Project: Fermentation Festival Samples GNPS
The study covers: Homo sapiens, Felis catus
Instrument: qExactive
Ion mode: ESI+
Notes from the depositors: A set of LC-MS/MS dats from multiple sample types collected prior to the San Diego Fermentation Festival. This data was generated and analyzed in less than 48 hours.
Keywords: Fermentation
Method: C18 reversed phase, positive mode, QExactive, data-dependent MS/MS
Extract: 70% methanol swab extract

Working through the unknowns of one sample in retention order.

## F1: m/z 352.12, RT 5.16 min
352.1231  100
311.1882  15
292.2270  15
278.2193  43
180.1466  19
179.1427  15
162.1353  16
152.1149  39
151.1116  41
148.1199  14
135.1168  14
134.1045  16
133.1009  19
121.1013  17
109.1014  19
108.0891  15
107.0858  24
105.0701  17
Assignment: Low-mass fragments fit 151.1116 C10H15O+, 135.1168 C10H15+, 109.1014 C8H13+, 107.0858 C8H11+, 105.0701 C8H9+. Formula: undetermined. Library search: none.

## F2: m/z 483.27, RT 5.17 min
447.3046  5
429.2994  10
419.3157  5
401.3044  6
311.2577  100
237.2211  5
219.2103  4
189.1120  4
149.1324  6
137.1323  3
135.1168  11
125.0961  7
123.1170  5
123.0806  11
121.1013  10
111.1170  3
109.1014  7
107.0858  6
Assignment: Low-mass fragments fit 149.1324 C11H17+, 135.1168 C10H15+, 125.0961 C8H13O+, 123.0806 C8H11O+, 109.1014 C8H13+, 107.0858 C8H11+. Formula: undetermined. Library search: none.

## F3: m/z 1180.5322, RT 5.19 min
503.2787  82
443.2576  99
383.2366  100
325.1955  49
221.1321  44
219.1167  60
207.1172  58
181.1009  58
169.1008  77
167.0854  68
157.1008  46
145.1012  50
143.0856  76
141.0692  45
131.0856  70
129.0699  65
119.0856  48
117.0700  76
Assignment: Low-mass fragments fit 169.1008 C13H13+, 157.1008 C12H13+, 145.1012 C11H13+, 143.0856 C11H11+, 141.0692 C11H9+, 131.0856 C10H11+, 129.0699 C10H9+, 119.0856 C9H11+, 117.0700 C9H9+. Formula: undetermined. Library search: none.

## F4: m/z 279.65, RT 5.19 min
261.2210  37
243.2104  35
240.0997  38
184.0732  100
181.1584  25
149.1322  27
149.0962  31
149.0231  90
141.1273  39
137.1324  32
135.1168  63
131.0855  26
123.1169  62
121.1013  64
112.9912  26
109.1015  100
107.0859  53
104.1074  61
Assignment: Formula: undetermined. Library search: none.

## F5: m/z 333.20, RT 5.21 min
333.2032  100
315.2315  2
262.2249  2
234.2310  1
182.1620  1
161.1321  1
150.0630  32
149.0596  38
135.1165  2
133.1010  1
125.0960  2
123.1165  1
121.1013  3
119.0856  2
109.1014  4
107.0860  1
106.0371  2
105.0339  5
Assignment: Low-mass fragments fit 135.1165 C10H15+, 125.0960 C8H13O+, 109.1014 C8H13+. Formula: undetermined. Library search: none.

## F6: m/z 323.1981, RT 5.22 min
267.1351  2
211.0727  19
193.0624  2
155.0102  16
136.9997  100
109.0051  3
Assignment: Formula: undetermined. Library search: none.

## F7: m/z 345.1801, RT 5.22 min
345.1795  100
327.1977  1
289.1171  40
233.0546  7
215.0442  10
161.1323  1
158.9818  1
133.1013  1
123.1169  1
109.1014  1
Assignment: Formula: undetermined. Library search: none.

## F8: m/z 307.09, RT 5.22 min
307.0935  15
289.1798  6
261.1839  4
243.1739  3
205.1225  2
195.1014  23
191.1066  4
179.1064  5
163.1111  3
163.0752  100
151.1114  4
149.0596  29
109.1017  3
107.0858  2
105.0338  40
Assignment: Formula: undetermined. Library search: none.

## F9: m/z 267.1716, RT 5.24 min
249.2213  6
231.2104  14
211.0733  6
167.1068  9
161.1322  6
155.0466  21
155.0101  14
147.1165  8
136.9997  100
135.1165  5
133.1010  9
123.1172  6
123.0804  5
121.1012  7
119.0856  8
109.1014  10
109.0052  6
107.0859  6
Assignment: Low-mass fragments fit 161.1322 C12H17+, 147.1165 C11H15+, 135.1165 C10H15+, 123.1172 C9H15+, 123.0804 C8H11O+, 119.0856 C9H11+, 109.1014 C8H13+, 107.0859 C8H11+. Formula: undetermined. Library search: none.

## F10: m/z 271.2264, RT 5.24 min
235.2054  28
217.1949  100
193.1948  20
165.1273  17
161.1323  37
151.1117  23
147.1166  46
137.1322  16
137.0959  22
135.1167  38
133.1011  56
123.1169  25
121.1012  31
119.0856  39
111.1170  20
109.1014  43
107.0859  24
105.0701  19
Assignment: Low-mass fragments fit 137.1322 C10H17+, 123.1169 C9H15+, 111.1170 C8H15+, 109.1014 C8H13+. Formula: undetermined. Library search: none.

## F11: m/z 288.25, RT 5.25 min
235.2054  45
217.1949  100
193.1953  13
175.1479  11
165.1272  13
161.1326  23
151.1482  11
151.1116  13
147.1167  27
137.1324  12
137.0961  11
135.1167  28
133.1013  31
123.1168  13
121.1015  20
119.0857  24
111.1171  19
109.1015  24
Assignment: Formula: undetermined. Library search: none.

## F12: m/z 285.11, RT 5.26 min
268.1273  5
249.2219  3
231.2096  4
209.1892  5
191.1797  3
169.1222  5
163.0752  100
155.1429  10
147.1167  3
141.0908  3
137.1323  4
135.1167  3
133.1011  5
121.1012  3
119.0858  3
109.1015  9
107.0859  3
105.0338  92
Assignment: Low-mass fragments fit 109.1015 C8H13+. Formula: undetermined. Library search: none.

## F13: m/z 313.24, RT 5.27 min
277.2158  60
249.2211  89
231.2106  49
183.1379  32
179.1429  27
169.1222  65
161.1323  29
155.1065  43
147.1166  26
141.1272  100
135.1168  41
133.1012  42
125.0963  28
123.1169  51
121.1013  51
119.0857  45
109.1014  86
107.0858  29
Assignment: Low-mass fragments fit 135.1168 C10H15+, 123.1169 C9H15+, 109.1014 C8H13+, 107.0858 C8H11+. Formula: undetermined. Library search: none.

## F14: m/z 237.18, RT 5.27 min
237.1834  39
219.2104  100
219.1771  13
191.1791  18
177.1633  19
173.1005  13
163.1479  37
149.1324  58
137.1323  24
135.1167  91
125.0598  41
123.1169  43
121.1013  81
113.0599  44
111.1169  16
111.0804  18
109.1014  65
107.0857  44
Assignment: Formula: undetermined. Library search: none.

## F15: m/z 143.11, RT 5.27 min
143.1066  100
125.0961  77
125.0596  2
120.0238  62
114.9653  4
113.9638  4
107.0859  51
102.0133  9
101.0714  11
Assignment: Formula: undetermined. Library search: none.

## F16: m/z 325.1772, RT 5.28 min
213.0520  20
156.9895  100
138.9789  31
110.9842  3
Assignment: Formula: undetermined. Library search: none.

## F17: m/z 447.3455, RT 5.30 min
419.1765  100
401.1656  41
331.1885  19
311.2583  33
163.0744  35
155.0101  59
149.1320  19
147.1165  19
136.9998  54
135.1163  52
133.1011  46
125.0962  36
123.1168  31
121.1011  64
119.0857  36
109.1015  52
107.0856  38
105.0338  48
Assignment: Low-mass fragments fit 149.1320 C11H17+, 147.1165 C11H15+, 135.1163 C10H15+, 125.0962 C8H13O+, 123.1168 C9H15+, 119.0857 C9H11+, 109.1015 C8H13+, 107.0856 C8H11+. Formula: undetermined. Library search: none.

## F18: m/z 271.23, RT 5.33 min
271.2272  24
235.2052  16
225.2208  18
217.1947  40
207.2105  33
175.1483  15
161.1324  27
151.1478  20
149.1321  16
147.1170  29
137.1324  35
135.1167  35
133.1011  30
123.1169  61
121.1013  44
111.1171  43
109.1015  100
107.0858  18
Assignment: Formula: undetermined. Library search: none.

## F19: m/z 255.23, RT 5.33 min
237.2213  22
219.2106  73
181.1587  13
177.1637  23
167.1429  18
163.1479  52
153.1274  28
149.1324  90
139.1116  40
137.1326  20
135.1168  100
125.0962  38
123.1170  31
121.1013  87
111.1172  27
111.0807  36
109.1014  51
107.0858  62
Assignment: Low-mass fragments fit 167.1429 C11H19O+, 153.1274 C10H17O+, 139.1116 C9H15O+, 137.1326 C10H17+, 123.1170 C9H15+. Formula: undetermined. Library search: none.

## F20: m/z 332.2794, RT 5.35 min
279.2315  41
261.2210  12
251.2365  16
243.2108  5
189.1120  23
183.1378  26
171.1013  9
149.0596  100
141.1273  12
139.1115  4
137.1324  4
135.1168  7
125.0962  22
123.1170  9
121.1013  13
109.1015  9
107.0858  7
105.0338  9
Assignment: Low-mass fragments fit 141.1273 C9H17O+, 125.0962 C8H13O+, 123.1170 C9H15+, 109.1015 C8H13+, 107.0858 C8H11+. Formula: undetermined. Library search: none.

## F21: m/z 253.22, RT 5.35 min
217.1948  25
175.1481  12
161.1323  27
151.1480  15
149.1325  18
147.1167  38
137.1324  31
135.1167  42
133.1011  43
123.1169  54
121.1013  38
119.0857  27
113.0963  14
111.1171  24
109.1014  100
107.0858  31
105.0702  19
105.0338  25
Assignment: Formula: undetermined. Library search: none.

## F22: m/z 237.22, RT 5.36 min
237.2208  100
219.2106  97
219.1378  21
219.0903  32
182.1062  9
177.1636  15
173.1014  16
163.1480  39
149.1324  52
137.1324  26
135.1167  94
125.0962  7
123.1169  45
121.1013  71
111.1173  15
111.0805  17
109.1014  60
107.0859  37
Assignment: Low-mass fragments fit 163.1480 C12H19+, 149.1324 C11H17+, 137.1324 C10H17+, 135.1167 C10H15+, 125.0962 C8H13O+, 123.1169 C9H15+, 111.1173 C8H15+, 111.0805 C7H11O+, 109.1014 C8H13+, 107.0859 C8H11+. Formula: undetermined. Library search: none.

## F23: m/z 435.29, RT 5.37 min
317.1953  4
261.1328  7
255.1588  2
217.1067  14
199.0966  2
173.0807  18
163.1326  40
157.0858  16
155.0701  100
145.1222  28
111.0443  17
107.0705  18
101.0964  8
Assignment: Low-mass fragments fit 163.1326 C8H19O3+, 157.0858 C8H13O3+, 155.0701 C8H11O3+, 145.1222 C8H17O2+, 111.0443 C6H7O2+, 107.0705 C4H11O3+, 101.0964 C6H13O+. Formula: undetermined. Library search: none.

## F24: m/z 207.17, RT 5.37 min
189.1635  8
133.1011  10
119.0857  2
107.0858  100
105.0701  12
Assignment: Formula: undetermined. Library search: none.

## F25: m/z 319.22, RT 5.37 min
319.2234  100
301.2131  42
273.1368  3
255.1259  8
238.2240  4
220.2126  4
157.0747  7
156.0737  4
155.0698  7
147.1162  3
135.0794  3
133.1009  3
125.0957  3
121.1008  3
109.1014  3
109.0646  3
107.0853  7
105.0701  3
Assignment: Low-mass fragments fit 147.1162 C11H15+, 109.1014 C8H13+, 109.0646 C7H9O+, 107.0853 C8H11+, 105.0701 C8H9+. Formula: undetermined. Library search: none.
